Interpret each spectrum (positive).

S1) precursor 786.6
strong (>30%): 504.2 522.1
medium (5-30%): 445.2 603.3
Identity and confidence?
Best ion formula, uncertain: C44H85NO8P+. This scan alone may not settle the call. Elutes at 1494 s.

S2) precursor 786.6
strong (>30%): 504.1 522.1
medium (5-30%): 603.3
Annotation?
Best ion formula, uncertain: C44H85NO8P+. Elutes at 1528 s.

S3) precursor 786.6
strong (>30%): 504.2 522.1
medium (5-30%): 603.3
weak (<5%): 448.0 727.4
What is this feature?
Best ion formula, uncertain: C44H85NO8P+. Elutes at 1496 s.

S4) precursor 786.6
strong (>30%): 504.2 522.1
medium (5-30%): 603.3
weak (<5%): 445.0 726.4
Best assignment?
Best ion formula, uncertain: C44H85NO8P+. Elutes at 1510 s.

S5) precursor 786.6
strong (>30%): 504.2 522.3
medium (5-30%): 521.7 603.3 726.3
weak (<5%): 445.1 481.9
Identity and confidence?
Best ion formula, uncertain: C44H85NO8P+. Elutes at 1487 s.

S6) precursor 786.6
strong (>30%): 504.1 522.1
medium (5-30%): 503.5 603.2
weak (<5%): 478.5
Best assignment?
Best ion formula, uncertain: C44H85NO8P+. This scan alone may not settle the call. Elutes at 1519 s.

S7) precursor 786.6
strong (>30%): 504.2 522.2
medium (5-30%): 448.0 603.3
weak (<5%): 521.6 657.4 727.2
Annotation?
Best ion formula, uncertain: C44H85NO8P+. Elutes at 1486 s.

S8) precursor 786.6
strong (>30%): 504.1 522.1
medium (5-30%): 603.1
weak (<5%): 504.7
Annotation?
Best ion formula, uncertain: C44H85NO8P+. Elutes at 1514 s.

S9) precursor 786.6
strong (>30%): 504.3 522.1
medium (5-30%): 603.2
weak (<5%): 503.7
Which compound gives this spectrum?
Best ion formula, uncertain: C44H85NO8P+. Elutes at 1490 s.

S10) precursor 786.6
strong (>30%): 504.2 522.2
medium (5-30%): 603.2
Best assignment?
Best ion formula, uncertain: C44H85NO8P+. This scan alone may not settle the call. Elutes at 1526 s.

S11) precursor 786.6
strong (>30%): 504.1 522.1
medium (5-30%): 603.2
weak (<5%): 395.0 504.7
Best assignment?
Best ion formula, uncertain: C44H85NO8P+. This scan alone may not settle the call. Elutes at 1489 s.

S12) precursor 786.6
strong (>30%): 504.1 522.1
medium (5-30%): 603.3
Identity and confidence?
Best ion formula, uncertain: C44H85NO8P+. This scan alone may not settle the call. Elutes at 1533 s.

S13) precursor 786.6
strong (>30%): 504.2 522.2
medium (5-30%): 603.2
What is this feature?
Best ion formula, uncertain: C44H85NO8P+. Elutes at 1525 s.

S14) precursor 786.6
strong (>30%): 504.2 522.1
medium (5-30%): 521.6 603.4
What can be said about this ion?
Best ion formula, uncertain: C44H85NO8P+. This scan alone may not settle the call. Elutes at 1499 s.

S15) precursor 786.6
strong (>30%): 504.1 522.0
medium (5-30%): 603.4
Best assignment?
Best ion formula, uncertain: C44H85NO8P+. Elutes at 1520 s.

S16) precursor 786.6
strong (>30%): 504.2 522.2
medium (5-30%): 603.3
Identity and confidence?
Best ion formula, uncertain: C44H85NO8P+. Elutes at 1495 s.

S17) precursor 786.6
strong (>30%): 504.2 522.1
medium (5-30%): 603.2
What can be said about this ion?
Best ion formula, uncertain: C44H85NO8P+. Elutes at 1535 s.

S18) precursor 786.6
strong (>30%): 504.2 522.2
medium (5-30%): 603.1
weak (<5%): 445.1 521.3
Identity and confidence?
Best ion formula, uncertain: C44H85NO8P+. This scan alone may not settle the call. Elutes at 1509 s.

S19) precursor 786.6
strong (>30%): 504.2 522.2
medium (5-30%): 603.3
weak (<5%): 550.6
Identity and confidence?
Best ion formula, uncertain: C44H85NO8P+. This scan alone may not settle the call. Elutes at 1515 s.

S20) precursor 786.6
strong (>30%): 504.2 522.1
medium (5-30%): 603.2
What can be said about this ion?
Best ion formula, uncertain: C44H85NO8P+. Elutes at 1500 s.

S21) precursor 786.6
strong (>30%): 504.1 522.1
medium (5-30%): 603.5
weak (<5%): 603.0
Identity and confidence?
Best ion formula, uncertain: C44H85NO8P+. Elutes at 1505 s.

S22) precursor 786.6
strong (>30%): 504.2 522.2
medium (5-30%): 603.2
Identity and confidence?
Best ion formula, uncertain: C44H85NO8P+. Elutes at 1523 s.

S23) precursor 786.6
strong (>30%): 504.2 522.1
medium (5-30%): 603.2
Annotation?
Best ion formula, uncertain: C44H85NO8P+. Elutes at 1530 s.

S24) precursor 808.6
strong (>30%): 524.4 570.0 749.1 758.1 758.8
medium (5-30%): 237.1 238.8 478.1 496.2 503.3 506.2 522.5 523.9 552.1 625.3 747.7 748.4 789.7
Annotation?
Best ion formula, uncertain: C46H83NO8P+. Elutes at 1369 s.

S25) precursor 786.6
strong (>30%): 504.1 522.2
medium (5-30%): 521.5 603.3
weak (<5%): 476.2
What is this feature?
Best ion formula, uncertain: C44H85NO8P+. Elutes at 1501 s.

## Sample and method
Species: Homo sapiens
Preparation in this study: Lipid extraction from cultured fibroblasts; lipidomics by LC-MS.
Material: fibroblast cells
Treatment: mock infection
Study: MetaboLights MTBLS652 - GNPS Infection-Induced Peroxisome Biogenesis Is a Metabolic Strategy for Herpesvirus Replication
Accession: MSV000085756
